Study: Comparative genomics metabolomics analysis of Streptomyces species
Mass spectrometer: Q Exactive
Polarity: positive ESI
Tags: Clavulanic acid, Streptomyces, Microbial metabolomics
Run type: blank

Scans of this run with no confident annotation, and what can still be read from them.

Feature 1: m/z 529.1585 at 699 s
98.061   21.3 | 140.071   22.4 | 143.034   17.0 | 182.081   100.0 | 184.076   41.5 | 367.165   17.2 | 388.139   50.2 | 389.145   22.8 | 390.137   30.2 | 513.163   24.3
Fragments with one fitting formula: 140.071 C7H10NO2+, 98.061 C5H8NO+. No confident formula. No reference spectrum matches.

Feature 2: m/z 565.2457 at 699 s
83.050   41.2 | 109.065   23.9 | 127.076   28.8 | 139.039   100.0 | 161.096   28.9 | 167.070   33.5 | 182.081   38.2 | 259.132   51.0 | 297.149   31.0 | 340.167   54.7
Fragments with one fitting formula: 139.039 C7H7O3+, 127.076 C7H11O2+, 109.065 C7H9O+, 83.050 C5H7O+. Candidate ion formulas, none certain: C33H38KN2O4+ (96% of fragment height). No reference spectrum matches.

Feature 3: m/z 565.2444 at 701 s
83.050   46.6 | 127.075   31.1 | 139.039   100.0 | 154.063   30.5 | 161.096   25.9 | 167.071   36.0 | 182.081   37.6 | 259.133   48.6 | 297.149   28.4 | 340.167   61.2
Fragments with one fitting formula: 167.071 C9H11O3+, 139.039 C7H7O3+, 127.075 C7H11O2+, 83.050 C5H7O+. Candidate ion formulas, none certain: C33H33N4O5+ (100% of fragment height). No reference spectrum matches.

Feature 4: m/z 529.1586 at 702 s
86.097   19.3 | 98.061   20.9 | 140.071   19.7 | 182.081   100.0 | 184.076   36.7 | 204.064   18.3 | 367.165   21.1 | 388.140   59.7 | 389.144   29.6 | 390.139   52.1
Neutral losses: C2H8NO4P to 388.140. Fragments with one fitting formula: 140.071 C7H10NO2+, 98.061 C5H8NO+, 86.097 C5H12N+. No confident formula. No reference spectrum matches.

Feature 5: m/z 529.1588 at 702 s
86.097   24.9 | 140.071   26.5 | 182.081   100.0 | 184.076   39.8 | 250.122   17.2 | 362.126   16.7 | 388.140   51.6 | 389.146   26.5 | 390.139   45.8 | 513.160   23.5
Neutral losses: C2H8NO4P to 388.140. Fragments with one fitting formula: 140.071 C7H10NO2+, 86.097 C5H12N+. No confident formula. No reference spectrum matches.

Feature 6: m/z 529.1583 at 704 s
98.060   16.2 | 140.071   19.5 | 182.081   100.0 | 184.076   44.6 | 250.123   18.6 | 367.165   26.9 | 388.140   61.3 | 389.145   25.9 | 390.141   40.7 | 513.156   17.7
Neutral losses: C2H8NO4P to 388.140. Fragments with one fitting formula: 98.060 C5H8NO+. Candidate ion formulas, none certain: C27H26N2NaO8+ (88% of fragment height). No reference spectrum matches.

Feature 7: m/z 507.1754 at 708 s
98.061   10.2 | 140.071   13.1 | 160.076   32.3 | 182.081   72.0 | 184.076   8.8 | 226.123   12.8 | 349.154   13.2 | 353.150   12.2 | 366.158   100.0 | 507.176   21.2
Likely calcium adduct ion: CaC17H38NO11Cl+.

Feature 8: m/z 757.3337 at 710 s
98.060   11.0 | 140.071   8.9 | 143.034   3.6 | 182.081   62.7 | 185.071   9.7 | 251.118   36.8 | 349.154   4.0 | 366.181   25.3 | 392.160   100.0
Fragments with one fitting formula: 98.060 C5H8NO+. Candidate ion formulas, none certain: C30H53N4O18+ (96% of fragment height). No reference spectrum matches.

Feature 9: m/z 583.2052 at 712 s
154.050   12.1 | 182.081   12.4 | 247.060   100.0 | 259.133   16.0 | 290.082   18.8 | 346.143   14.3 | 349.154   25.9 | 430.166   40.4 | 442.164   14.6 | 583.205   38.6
Fragments with one fitting formula: 154.050 C7H8NO3+. No confident formula. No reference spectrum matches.

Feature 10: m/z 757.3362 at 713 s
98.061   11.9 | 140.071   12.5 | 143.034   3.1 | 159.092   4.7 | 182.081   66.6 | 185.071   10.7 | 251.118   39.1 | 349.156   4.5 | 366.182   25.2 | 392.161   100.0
Best ion formula, uncertain: C31H59NaO17P+. Another ion of the same compound would help confirm this.

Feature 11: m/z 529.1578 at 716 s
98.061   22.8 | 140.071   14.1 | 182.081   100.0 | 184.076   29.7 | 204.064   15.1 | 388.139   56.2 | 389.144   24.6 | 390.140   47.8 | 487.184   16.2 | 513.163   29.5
Neutral losses: C2H8NO4P to 388.139. Fragments with one fitting formula: 140.071 C7H10NO2+, 98.061 C5H8NO+. No confident formula. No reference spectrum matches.

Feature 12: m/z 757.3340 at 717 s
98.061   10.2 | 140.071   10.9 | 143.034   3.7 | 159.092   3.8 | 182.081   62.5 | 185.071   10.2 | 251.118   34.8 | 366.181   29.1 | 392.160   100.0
Fragments with one fitting formula: 98.061 C5H8NO+. Candidate ion formulas, none certain: C30H53N4O18+ (98% of fragment height). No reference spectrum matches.

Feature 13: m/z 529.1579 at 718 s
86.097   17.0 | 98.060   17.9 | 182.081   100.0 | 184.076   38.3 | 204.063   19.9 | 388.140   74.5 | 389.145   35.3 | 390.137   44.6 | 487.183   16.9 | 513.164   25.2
Neutral losses: C2H8NO4P to 388.140. Fragments with one fitting formula: 98.060 C5H8NO+, 86.097 C5H12N+. Candidate ion formulas, none certain: C27H26N2NaO8+ (88% of fragment height). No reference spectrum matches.

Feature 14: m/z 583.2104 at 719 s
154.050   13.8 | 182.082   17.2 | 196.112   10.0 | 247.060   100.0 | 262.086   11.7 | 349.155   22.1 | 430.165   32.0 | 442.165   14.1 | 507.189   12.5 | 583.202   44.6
Fragments with one fitting formula: 154.050 C7H8NO3+. No confident formula. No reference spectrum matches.

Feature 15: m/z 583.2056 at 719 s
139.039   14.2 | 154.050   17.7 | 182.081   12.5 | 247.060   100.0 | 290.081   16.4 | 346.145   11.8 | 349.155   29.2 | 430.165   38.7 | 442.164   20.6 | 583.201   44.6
Fragments with one fitting formula: 154.050 C7H8NO3+. Candidate ion formulas, none certain: C31H32N2NaO8+ (91% of fragment height). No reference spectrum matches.
